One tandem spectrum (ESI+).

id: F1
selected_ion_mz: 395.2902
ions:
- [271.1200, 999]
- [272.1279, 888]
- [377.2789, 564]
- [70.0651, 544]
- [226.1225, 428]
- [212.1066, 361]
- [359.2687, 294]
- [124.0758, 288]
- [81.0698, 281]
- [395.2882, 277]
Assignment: C22H39N2O4+; most likely C22H38N2O4 as [M+H]+. No structure assigned. A better scan would help confirm this. Confidence 0.78. Elutes at 332 s.
Annotated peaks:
  395.2882: C22H39N2O4+ precursor
  377.2789: C22H37N2O3+
  359.2687: C22H35N2O2+
  212.1066: C14H14NO+
  124.0758: C7H10NO+
  81.0698: C6H9+
  70.0651: C4H8N+

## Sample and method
Organism: Mus musculus
Acquired on: Q Exactive
Genotype: heterozygous Baat knockout
Material: feces
Extract: 70% methanol
Data set: BAAT knockout mouse metabolome
MassIVE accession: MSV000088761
